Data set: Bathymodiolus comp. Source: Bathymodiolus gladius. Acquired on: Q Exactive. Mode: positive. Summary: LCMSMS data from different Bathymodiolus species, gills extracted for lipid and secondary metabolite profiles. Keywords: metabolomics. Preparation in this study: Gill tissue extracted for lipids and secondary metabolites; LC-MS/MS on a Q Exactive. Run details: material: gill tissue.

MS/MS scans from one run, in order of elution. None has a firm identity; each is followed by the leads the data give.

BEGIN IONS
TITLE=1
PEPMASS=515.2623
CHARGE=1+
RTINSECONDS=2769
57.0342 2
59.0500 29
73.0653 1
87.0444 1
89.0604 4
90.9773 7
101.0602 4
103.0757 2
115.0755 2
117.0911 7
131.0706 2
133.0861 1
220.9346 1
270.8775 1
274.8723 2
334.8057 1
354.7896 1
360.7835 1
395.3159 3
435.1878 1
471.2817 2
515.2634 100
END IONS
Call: Small ions: 131.0706 C6H11O3+, 117.0911 C6H13O2+, 103.0757 C5H11O2+, 101.0602 C5H9O2+, 89.0604 C4H9O2+. Possible markers: 89.0604 (polyethylene glycol unit).

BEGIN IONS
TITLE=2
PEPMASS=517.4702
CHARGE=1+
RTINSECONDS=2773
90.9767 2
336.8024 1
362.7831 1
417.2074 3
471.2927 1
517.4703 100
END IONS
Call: The ion is C31H62N2NaO2+. Another ion of the same compound would help confirm this.

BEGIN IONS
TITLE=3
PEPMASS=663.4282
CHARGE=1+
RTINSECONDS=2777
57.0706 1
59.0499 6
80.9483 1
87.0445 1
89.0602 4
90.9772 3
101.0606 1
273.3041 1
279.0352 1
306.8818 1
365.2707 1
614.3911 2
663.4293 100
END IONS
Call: Small ions: 89.0602 C4H9O2+, 87.0445 C4H7O2+. Possible markers: 89.0602 (polyethylene glycol unit).

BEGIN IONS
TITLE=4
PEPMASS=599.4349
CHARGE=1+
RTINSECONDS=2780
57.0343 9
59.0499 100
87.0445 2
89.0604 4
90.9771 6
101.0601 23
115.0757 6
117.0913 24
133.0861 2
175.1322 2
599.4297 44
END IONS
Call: Tentatively CC(O)COC(C)COC(C)COC(C)COC(C)COCC(C)OCC(C)OCC(C)OCC(C)OCC(C)O or a related isomer (C30H62O11, [M+H]+). (p = 0.52).
Candidates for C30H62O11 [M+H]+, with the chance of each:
  PPG (10), CC(O)COC(C)COC(C)COC(C)COC(C)COC(C)COC(C)COC(C)COC(C)COC(C)CO: 0.30
  CC(O)COC(C)COC(C)COC(C)COC(C)COCC(C)OCC(C)OCC(C)OCC(C)OCC(C)O: 0.13
  none of these: 0.57

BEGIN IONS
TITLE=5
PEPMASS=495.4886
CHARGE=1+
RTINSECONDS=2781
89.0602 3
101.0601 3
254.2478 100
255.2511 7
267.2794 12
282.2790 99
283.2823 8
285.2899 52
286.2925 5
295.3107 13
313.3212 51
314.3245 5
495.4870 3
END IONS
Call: Likely formula C31H62N2O2 ([M+H]+, ion C31H63N2O2+).

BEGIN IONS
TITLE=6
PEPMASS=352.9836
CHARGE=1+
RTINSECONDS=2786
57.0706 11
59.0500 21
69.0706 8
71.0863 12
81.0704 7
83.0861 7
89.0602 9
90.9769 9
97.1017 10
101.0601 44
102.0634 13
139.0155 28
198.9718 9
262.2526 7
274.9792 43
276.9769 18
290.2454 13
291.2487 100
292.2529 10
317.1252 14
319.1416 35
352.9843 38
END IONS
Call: Small ions: 101.0601 C5H9O2+, 97.1017 C7H13+, 89.0602 C4H9O2+, 83.0861 C6H11+, 81.0704 C6H9+.

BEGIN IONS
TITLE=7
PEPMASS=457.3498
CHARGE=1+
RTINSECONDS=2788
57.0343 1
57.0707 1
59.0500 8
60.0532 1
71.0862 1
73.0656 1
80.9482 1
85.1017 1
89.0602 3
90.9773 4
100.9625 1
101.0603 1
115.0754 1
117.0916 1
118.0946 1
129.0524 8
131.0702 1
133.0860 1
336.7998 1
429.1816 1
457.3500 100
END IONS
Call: Small ions: 133.0860 C6H13O3+, 117.0916 C6H13O2+, 101.0603 C5H9O2+, 89.0602 C4H9O2+, 71.0862 C5H11+. Possible markers: 89.0602 (polyethylene glycol unit).

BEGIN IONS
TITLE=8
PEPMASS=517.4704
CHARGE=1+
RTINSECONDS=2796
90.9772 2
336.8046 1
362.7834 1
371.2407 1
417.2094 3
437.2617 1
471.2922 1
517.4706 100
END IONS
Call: The ion is C31H62N2NaO2+. Another ion of the same compound would help confirm this.
